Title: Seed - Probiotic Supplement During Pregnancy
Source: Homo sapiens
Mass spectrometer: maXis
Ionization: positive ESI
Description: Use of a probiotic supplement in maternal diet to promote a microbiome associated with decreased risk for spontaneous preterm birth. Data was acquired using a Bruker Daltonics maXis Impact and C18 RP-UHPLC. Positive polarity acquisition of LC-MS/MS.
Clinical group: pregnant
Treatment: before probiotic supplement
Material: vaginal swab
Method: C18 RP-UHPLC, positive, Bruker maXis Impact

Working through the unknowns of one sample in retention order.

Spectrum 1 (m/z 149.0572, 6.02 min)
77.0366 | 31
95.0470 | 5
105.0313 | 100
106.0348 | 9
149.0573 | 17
Best ion formula, uncertain: C7H10NaO2+. Possibly formed in the source. (p = 0.89)

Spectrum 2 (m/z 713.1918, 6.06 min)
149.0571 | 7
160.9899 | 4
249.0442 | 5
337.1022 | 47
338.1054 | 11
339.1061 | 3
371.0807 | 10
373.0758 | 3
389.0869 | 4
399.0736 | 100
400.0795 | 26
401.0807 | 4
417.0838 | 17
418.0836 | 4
Candidate ion formulas, none certain: C23H41N2O21S+ 0.18. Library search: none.

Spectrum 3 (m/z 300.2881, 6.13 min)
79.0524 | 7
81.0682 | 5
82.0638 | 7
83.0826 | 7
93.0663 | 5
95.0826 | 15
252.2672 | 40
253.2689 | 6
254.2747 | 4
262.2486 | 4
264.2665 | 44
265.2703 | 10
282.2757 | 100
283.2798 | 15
Best ion formula, uncertain: C18H38NO2+. This scan alone may not settle the call. (p = 0.81).
Ranked candidates for C18H37NO2 [M+H]+: 2-[dimethyl(tetradecyl)azaniumyl]acetate, CCCCCCCCCCCCCC[N+](C)(C)CC(=O)[O-], p=0.24 | none of these, p=0.76
Assigned peaks: 282.2757 = C18H36NO+ (H2O lost) | 264.2665 = C18H34N+ (2 H2O lost) | 252.2672 = C17H34N+ (CH4O2 lost) | 82.0638 = C5H8N+ | 81.0682 = C6H9+ | 79.0524 = C6H7+

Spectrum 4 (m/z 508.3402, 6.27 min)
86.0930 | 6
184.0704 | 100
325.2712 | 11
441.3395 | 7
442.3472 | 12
Likely the lipid LPC 17:1 (C25H50NO7P, [M+H]+). (p = 0.78).
Assigned peaks: 325.2712 = C20H37O3+ (C5H14NO4P lost) | 184.0704 = C5H15NO4P+

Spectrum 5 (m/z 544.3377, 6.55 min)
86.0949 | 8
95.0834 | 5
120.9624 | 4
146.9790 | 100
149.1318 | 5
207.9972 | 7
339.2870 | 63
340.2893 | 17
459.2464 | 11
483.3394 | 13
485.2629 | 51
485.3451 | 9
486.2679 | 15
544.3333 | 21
The ion is C26H52NNaO7P+. (p = 1.00).
Assigned peaks: 544.3333 = precursor | 485.2629 = C23H43NaO7P+ (C3H9N lost) | 459.2464 = C21H41NaO7P+ (C5H11N lost) | 149.1318 = C11H17+ | 86.0949 = C5H12N+

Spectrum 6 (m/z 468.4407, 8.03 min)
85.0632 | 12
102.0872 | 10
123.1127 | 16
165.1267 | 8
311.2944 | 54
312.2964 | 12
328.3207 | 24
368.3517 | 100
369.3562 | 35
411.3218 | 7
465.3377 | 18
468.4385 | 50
[M+H]+ of C29H57NO3; a weak lead is CCCCCCCCCCCCCCCCCC(=O)OCCN1C(C)(C)CC(O)CC1(C)C or something close to it. (p = 0.61).
Ranked candidates for C29H57NO3 [M+H]+: CCCCCCCCCCCCCCCCCC(=O)OCCN1C(C)(C)CC(O)CC1(C)C, p=0.61 | none of these, p=0.39
Assigned peaks: 468.4385 = precursor | 368.3517 = C23H46NO2+ (C6H12O lost) | 328.3207 = C20H42NO2+ (C9H16O lost) | 311.2944 = C20H39O2+ (C9H19NO lost) | 165.1267 = C11H17O+ | 85.0632 = C5H9O+

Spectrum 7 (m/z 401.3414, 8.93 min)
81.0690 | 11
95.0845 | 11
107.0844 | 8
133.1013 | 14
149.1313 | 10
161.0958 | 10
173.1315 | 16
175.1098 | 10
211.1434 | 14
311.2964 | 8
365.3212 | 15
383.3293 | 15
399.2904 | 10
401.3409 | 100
Ion C27H45O2+, likely [M+H]+ of C27H44O2; structure open. Class: Steroids and steroid derivatives. (p = 0.78).
Ranked candidates for C27H44O2 [M+H]+: alfacalcidol, C=C1C(=CC=C2CCCC3(C)C2CCC3C(C)CCCC(C)C)CC(O)CC1O, p=0.17 | 7-Oxocholesterol, CC(C)CCCC(C)C1CCC2C3C(=O)C=C4CC(O)CCC4(C)C3CCC12C, p=0.16 | CC(C)CCCC(C)C1CCC2C3CC=C4CC(O)CC(=O)C4(C)C3CCC12C, p=0.10 | CC(C)CCCC(C)C1CCC2C3C(O)CC4=CCC(=O)CC4(C)C3CCC12C, p=0.04 | none of these, p=0.53
Assigned peaks: 401.3409 = precursor | 383.3293 = C27H43O+ (H2O lost) | 365.3212 = C27H41+ (2 H2O lost) | 311.2964 = C20H39O2+ (C7H6 lost) | 175.1098 = C12H15O+ | 173.1315 = C13H17+ | 161.0958 = C11H13O+ | 149.1313 = C11H17+ | 133.1013 = C10H13+ | 107.0844 = C8H11+ | 95.0845 = C7H11+ | 81.0690 = C6H9+

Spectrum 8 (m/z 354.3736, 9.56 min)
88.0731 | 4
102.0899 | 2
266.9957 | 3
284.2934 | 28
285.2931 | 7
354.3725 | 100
Likely amylamine-C18:0, CCCCCCCCCCCCCCCCCC(=O)NCCCCC or a close isomer (C23H47NO, [M+H]+). (p = 0.82).
Ranked candidates for C23H47NO [M+H]+: amylamine-C18:0, CCCCCCCCCCCCCCCCCC(=O)NCCCCC, p=0.46 | N-(3-methylbutyl)octadecanamide, CCCCCCCCCCCCCCCCCC(=O)NCCC(C)C, p=0.07 | none of these, p=0.47
Assigned peaks: 354.3725 = precursor | 284.2934 = C18H38NO+ (C5H10 lost) | 102.0899 = C5H12NO+

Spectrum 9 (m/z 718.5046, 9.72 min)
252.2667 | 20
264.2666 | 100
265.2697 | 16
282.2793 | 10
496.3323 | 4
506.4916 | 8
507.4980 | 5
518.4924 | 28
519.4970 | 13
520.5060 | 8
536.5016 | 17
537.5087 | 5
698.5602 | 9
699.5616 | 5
Candidate ion formulas, none certain: C38H73NO9P+ 0.13. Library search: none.

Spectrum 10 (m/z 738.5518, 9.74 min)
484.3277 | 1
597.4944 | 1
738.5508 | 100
Lipid HexCer 34:1;O3 (C40H77NO9, [M+Na]+); chains and positions are not fixed. Another ion of the same compound would help confirm this. (p = 0.92).
Assigned peaks: 738.5508 = precursor | 484.3277 = C26H46NO7+

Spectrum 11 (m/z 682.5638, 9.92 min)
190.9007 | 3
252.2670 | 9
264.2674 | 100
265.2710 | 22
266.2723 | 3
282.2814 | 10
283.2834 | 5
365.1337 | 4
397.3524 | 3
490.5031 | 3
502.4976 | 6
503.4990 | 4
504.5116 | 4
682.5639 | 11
Likely the lipid HexCer 34:1;O2 (C40H77NO8, [M+H-H2O]+). (p = 0.78).
Assigned peaks: 682.5639 = precursor | 504.5116 = C34H66NO+ (C6H10O6 lost) | 502.4976 = C34H64NO+ (C6H12O6 lost) | 264.2674 = C18H34N+ | 252.2670 = C17H34N+

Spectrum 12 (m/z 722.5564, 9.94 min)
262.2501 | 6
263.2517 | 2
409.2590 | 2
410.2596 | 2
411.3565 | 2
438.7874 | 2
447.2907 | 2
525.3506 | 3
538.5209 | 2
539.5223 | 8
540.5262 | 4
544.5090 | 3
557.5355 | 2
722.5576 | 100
A weak lead: HexCer 34:1;O2, C40H77NO8, [M+Na]+. Another ion of the same compound would help confirm this. (p = 0.57).
Assigned peaks: 722.5576 = precursor | 538.5209 = C34H68NO3+ (C6H9NaO5 lost) | 411.3565 = C27H48NaO+

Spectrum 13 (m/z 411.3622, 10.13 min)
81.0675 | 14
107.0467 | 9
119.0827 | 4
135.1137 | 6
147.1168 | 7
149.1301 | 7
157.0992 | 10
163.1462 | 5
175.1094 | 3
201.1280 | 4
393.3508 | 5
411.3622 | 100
Best ion formula, uncertain: C29H47O+. (p = 0.66).
Ranked candidates for C29H46O [M+H]+: C=C(C(C)C)C1CC1C(C)C1CCC2C3CC=C4CC(O)CCC4(C)C3CCC12C, p=0.16 | 24-allenyl-cholesterol, C=C=C(CCC(C)C1CCC2C3CC=C4CC(O)CCC4(C)C3CCC12C)C(C)C, p=0.07 | C=C1C(=O)CC2CCC3(C)C4CCC5(C)C(C(C)CCCC(C)C)CCC5C4CC123, p=0.05 | Stigmasta-4,6-dien-3-one, CCC(CCC(C)C1CCC2C3C=CC4=CC(=O)CCC4(C)C3CCC12C)C(C)C, p=0.04 | none of these, p=0.68
Assigned peaks: 411.3622 = precursor | 393.3508 = C29H45+ (H2O lost) | 201.1280 = C14H17O+ | 175.1094 = C12H15O+ | 163.1462 = C12H19+ | 157.0992 = C12H13+ | 149.1301 = C11H17+ | 147.1168 = C11H15+ | 107.0467 = C7H7O+

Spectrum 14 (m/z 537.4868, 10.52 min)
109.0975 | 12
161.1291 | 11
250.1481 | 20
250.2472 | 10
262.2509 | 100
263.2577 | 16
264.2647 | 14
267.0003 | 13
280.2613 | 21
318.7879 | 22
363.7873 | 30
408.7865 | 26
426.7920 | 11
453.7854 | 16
Best ion formula, uncertain: C34H65O4+. Another ion of the same compound would help confirm this. Much of the strong signal is not assigned to this ion.

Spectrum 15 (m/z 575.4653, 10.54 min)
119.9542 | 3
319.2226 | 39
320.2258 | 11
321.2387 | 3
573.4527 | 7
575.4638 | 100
Best ion formula, uncertain: C34H64NaO5+. (p = 0.58).
Assigned peaks: 575.4638 = precursor | 319.2226 = C18H32NaO3+

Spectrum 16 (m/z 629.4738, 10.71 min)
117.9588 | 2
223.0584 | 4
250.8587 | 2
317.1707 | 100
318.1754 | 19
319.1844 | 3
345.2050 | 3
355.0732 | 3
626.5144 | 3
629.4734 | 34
Candidate ion formulas, none certain: C37H66NaO6+ 0.09. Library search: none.

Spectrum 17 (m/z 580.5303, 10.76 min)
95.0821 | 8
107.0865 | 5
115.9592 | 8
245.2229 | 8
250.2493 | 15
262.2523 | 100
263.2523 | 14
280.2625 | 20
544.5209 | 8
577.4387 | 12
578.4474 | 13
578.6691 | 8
Likely the lipid Cer 36:2;O3 (C36H69NO4, [M+H]+). (p = 0.75).
Assigned peaks: 280.2625 = C18H34NO+ | 262.2523 = C18H32N+ | 250.2493 = C17H32N+ | 245.2229 = C18H29+ | 107.0865 = C8H11+

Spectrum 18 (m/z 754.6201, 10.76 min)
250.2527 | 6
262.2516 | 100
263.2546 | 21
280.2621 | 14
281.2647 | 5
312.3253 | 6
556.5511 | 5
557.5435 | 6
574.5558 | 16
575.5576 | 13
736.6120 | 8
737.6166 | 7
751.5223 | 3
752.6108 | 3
A weak lead: HexCer 38:2;O2, C44H83NO8, [M+H]+. (p = 0.63).
Assigned peaks: 736.6120 = C44H82NO7+ (H2O lost) | 575.5576 = C42H71+ (C2H13NO8 lost) | 574.5558 = C38H72NO2+ (C6H12O6 lost) | 557.5435 = C35H73O4+ (C9H11NO4 lost) | 312.3253 = C20H42NO+ | 280.2621 = C18H34NO+ | 262.2516 = C18H32N+ | 250.2527 = C17H32N+

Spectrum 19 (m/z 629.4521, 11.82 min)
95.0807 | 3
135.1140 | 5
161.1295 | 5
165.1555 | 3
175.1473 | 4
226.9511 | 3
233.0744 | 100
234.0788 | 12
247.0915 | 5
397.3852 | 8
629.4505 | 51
Best ion formula, uncertain: C40H62NaO4+. (p = 0.50).
Ranked candidates for C40H62O4 [M+Na]+: CCC(CCC(C)C1CCC2C3CC=C4CC(OC(=O)CCc5ccc(OC)c(OC)c5)CCC4(C)C3CCC12C)C(C)C (in silico), p=0.17 | none of these, p=0.83
Assigned peaks: 629.4505 = precursor | 397.3852 = C29H49+ | 247.0915 = C12H16NaO4+ | 233.0744 = C11H14NaO4+ | 175.1473 = C13H19+

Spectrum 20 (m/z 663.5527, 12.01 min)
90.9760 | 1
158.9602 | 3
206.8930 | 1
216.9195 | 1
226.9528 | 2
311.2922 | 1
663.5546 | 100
Likely inorganic or metal-containing ion. (p = 0.80)
